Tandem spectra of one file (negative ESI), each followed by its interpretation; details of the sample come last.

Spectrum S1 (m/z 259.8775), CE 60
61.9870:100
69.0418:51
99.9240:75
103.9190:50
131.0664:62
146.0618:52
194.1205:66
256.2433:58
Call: Reads as inorganic or metal-containing ion. A better scan would help confirm this. Estimated probability 0.78. RT 14 s.

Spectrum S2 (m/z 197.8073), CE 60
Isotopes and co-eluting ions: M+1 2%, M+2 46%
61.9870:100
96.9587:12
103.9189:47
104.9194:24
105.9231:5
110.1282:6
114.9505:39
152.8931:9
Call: Reads as inorganic or metal-containing ion. Estimated probability 0.80. RT 6 s.

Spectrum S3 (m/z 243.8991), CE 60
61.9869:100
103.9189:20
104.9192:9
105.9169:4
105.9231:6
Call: Reads as inorganic or metal-containing ion. A better scan would help confirm this. Estimated probability 0.78. RT 6 s.

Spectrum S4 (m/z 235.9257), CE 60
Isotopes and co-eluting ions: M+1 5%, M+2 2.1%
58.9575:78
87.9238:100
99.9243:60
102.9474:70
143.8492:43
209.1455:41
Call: Reads as inorganic or metal-containing ion. Estimated probability 0.65. RT 4 s.

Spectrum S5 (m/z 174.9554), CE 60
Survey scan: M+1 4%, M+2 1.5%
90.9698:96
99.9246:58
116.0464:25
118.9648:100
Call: Reads as inorganic or metal-containing ion. Estimated probability 0.80. RT 3 s.

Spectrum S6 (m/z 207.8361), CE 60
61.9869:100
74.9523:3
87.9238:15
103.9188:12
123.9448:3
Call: Reads as inorganic or metal-containing ion. Estimated probability 0.80. The spectrum may be mixed. RT 12 s.

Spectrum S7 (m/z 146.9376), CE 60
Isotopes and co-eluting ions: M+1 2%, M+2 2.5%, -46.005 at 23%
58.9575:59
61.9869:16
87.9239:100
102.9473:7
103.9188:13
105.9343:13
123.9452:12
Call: Reads as inorganic or metal-containing ion. Estimated probability 0.80. RT 15 s.

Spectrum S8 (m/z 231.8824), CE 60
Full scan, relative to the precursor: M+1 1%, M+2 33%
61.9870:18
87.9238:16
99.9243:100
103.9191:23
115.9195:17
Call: Reads as inorganic or metal-containing ion. Estimated probability 0.80. RT 14 s.

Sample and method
Source: Rattus norvegicus
Mass spectrometer: Thermo Q Exactive Orbitrap
Material: feces
Treatment: normal saline (CCl4 model control)
Health: CCl4-induced liver fibrosis
Time: 2 weeks
Sample: chromatography: Reversed phase; ACQUITY UPLC HSS T3 (100 x 2.1mm, 1.8um); concentration: 0.90%
Project: Bashaga Mongolian medicine anti-liver based on ' intestinal flora-tryptophan metabolism-liver axis ' Study on the mechanism of fiber action
Accession: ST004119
